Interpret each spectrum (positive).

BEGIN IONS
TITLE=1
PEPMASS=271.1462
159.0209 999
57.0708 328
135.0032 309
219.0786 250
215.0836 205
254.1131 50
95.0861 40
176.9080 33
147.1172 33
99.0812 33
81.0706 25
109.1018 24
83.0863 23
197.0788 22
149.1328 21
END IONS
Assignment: Likely formula C14H23O3P ([M+H]+, ion C14H24O3P+). This scan alone may not settle the call. Confidence 0.81. The spectrum may be mixed. Elutes at 1406 s. Collision energy 27.5.
Structure candidates for C14H23O3P [M+H]+, most likely first: (2,4-ditert-butylphenyl) dihydrogen phosphite, CC(C)(C)c1ccc(OP(O)O)c(C(C)(C)C)c1: 0.26; something else: 0.74
Peaks: 57.0708 C4H9+; 95.0861 C7H11+; 159.0209 C6H8O3P+; 215.0836 C10H16O3P+ (loss of C4H8)

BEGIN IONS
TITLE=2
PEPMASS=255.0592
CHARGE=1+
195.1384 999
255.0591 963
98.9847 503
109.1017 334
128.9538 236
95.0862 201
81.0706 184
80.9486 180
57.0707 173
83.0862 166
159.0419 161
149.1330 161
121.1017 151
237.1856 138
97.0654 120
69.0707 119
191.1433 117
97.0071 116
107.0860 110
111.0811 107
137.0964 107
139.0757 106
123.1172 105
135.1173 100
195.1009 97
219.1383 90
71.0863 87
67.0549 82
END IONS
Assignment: Formula: undetermined. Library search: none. The spectrum may be mixed. Elutes at 1406 s. Collision energy 27.5.

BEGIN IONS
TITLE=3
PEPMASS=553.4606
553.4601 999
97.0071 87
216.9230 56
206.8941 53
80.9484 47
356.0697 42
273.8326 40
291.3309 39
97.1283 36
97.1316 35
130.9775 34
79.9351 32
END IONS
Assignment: Ion formula C35H62NaO3+; adduct and structure open. This ion alone may not settle the call. Elutes at 1407 s. Collision energy 27.5.

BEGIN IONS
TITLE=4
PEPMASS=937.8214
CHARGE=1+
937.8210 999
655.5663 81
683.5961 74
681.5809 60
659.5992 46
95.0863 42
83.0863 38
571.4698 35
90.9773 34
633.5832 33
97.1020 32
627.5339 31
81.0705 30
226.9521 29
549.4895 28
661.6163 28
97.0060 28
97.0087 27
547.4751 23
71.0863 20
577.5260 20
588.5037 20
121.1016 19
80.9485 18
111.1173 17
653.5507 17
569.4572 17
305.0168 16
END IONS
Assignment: Tentative composition C59H110NaO6+. Elutes at 1407 s. Collision energy 27.5.
Peaks: 71.0863 C5H11+; 81.0705 C6H9+; 83.0863 C6H11+; 95.0863 C7H11+; 97.1020 C7H13+; 111.1173 C8H15+; 121.1016 C9H13+; 547.4751 C35H63O4+; 569.4572 C35H62NaO4+; 627.5339 C39H72NaO4+; 653.5507 C41H74NaO4+; 655.5663 C41H76NaO4+; 661.6163 C43H81O4+; 681.5809 C43H78NaO4+; 683.5961 C43H80NaO4+; 937.8210 C59H110NaO6+ precursor

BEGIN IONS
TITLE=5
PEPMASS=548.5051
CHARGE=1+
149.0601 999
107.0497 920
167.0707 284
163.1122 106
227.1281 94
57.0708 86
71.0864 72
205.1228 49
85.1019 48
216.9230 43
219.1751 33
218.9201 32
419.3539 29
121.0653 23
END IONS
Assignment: Likely Irganox 1076, CCCCCCCCCCCCCCCCCCOC(=O)CCc1cc(C(C)(C)C)c(O)c(C(C)(C)C)c1 or a close isomer (C35H62O3, [M+NH4]+). Class: Fatty Acyls. Confidence 0.83. Elutes at 1408 s. Collision energy 27.5.
Structure candidates for C35H62O3 [M+NH4]+, most likely first: Irganox 1076, CCCCCCCCCCCCCCCCCCOC(=O)CCc1cc(C(C)(C)C)c(O)c(C(C)(C)C)c1: 0.83; something else: 0.17
Peaks: 57.0708 C4H9+; 71.0864 C5H11+; 85.1019 C6H13+; 107.0497 C7H7O+; 149.0601 C9H9O2+; 163.1122 C11H15O+; 167.0707 C9H11O3+; 205.1228 C13H17O2+

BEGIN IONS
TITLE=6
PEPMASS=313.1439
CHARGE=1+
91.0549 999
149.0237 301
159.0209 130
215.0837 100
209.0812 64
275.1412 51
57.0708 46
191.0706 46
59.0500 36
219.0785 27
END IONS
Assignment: Likely Benzyl butyl phthalate, CCCCOC(=O)c1ccccc1C(=O)OCc1ccccc1 or a close isomer (C19H20O4, [M+H]+). Confidence 0.83. Elutes at 1408 s. Collision energy 27.5.
Structure candidates for C19H20O4 [M+H]+, most likely first: Benzyl butyl phthalate, CCCCOC(=O)c1ccccc1C(=O)OCc1ccccc1: 0.83; something else: 0.17
Peaks: 57.0708 C4H9+; 91.0549 C7H7+; 149.0237 C8H5O3+; 191.0706 C11H11O3+; 209.0812 C11H13O4+

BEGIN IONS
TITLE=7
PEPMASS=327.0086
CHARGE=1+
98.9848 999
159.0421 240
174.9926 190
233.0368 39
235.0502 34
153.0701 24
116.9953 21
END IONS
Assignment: Tentative composition C9H19Cl3O4P+. Elutes at 1408 s. Collision energy 27.5.

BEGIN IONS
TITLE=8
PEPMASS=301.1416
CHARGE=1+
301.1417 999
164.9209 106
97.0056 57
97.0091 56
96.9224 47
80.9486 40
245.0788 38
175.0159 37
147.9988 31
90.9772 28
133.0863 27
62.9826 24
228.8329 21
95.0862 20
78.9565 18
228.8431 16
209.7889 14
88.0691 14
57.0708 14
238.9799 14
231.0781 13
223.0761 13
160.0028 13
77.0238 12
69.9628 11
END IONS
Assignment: Tentative composition C16H22NaO4+. This scan alone may not settle the call. Elutes at 1408 s. Collision energy 27.5.

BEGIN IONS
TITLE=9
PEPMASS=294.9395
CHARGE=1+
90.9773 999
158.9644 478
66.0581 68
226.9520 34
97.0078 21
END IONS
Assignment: Reads as inorganic or metal-containing ion. Confidence 0.80. Elutes at 1409 s. Collision energy 27.5.

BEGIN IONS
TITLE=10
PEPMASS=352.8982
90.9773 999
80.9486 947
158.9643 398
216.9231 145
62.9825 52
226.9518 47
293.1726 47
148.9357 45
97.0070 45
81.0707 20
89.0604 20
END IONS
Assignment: Reads as inorganic or metal-containing ion. Confidence 0.80. Elutes at 1409 s. Collision energy 27.5.

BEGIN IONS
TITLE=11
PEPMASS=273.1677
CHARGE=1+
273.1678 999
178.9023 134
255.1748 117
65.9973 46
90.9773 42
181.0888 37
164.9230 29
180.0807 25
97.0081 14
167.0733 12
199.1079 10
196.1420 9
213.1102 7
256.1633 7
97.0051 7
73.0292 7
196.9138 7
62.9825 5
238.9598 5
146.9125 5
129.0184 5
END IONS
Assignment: Ion formula C12H26NaO5+; adduct and structure open. This ion alone may not settle the call. Elutes at 1411 s. Collision energy 27.5.

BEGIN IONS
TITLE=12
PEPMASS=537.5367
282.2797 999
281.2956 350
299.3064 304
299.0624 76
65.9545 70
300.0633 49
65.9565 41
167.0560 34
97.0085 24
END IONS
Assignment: Likely N-[2-(hexadecanoylamino)ethyl]hexadecanamide, CCCCCCCCCCCCCCCC(=O)NCCNC(=O)CCCCCCCCCCCCCCC or a close isomer (C34H68N2O2, [M+H]+). Class: Fatty Acyls. Confidence 0.72. Elutes at 1411 s. Collision energy 27.5.
Structure candidates for C34H68N2O2 [M+H]+, most likely first: N-[2-(hexadecanoylamino)ethyl]hexadecanamide, CCCCCCCCCCCCCCCC(=O)NCCNC(=O)CCCCCCCCCCCCCCC: 0.72; 2-hexyl-N-[2-(2-hexyldecanoylamino)ethyl]decanamide, CCCCCCCCC(CCCCCC)C(=O)NCCNC(=O)C(CCCCCC)CCCCCCCC: 0.04; something else: 0.24
Peaks: 281.2956 C18H37N2+; 282.2797 C18H36NO+; 299.3064 C18H39N2O+

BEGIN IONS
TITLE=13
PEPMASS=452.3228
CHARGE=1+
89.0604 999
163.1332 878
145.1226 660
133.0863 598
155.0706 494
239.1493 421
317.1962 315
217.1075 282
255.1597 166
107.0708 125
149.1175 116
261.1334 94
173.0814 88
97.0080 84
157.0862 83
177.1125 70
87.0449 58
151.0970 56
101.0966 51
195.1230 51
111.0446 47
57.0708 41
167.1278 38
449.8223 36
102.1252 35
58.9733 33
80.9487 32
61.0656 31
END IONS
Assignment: [M+NH4]+ of C22H42O8, probably Bis[2-(2-butoxyethoxy)ethyl] hexandioate, CCCCOCCOCCOC(=O)CCCCC(=O)OCCOCCOCCCC. Confidence 0.72. Elutes at 1411 s. Collision energy 27.5.
Structure candidates for C22H42O8 [M+NH4]+, most likely first: Bis[2-(2-butoxyethoxy)ethyl] hexandioate, CCCCOCCOCCOC(=O)CCCCC(=O)OCCOCCOCCCC: 0.72; something else: 0.28
Peaks: 57.0708 C4H9+; 87.0449 C4H7O2+; 89.0604 C4H9O2+; 101.0966 C6H13O+; 107.0708 C4H11O3+; 111.0446 C6H7O2+; 133.0863 C6H13O3+; 145.1226 C8H17O2+; 149.1175 C7H17O3+; 151.0970 C6H15O4+; 155.0706 C8H11O3+; 157.0862 C8H13O3+; 163.1332 C8H19O3+; 173.0814 C8H13O4+; 177.1125 C8H17O4+; 195.1230 C8H19O5+; 217.1075 C10H17O5+; 239.1493 C10H23O6+

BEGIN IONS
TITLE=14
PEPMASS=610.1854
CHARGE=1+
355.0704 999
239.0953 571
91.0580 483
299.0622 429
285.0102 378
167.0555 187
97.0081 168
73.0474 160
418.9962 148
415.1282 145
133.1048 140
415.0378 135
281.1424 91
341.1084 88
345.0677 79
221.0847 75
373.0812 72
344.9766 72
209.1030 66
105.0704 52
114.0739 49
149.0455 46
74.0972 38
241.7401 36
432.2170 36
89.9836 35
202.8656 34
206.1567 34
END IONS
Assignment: Reads as siloxane background ion. Confidence 0.95. Elutes at 1412 s. Collision energy 27.5.

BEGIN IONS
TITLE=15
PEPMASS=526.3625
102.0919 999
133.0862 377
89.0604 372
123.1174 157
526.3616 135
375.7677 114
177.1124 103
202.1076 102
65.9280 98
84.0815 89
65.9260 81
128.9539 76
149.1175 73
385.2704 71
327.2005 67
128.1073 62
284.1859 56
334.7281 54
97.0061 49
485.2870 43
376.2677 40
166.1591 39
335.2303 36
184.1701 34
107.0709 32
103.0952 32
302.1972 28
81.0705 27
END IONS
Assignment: By mass alone: 149.1175 C7H17O3+, 133.0862 C6H13O3+, 128.1073 C7H14NO+, 123.1174 C9H15+, 102.0919 C5H12NO+, 89.0604 C4H9O2+, 84.0815 C5H10N+. Often a marker: 133.0862 (polyethylene glycol unit), 89.0604 (polyethylene glycol unit); isomers are possible. Formula: undetermined. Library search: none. Elutes at 1412 s. Collision energy 27.5.

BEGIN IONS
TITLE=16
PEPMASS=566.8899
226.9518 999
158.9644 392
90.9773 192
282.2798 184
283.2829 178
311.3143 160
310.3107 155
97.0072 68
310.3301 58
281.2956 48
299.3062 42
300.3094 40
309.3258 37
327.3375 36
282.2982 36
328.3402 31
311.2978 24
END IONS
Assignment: Reads as salt cluster ion (C8O8F12Na5+). Confidence 0.82. Elutes at 1412 s. Collision energy 27.5.

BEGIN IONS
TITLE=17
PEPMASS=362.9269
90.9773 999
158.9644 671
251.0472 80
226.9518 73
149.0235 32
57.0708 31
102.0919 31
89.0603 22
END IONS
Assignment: Reads as salt cluster ion (C5H5O10Na6+). Confidence 0.94. Elutes at 1413 s. Collision energy 27.5.

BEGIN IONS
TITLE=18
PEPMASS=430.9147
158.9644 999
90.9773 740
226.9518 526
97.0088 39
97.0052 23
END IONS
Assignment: Reads as salt cluster ion (C6H6O12Na7+). Confidence 0.84. Elutes at 1414 s. Collision energy 27.5.

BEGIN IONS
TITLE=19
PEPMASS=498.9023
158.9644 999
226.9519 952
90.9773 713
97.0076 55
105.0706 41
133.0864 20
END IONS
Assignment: Reads as salt cluster ion (C7H3O10F6Na6+). Confidence 0.96. Elutes at 1414 s. Collision energy 27.5.

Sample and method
Organism or sample type: Homo sapiens
MS platform: Thermo Q Exactive Orbitrap
Run details: method: hexane phase; reversed phase C18; positive mode; material: Adipocyte spheroids; treatment: adipogenic differentiation cocktail; time: day 12; strain: TERT-hWA; extract: hexane phase
Title: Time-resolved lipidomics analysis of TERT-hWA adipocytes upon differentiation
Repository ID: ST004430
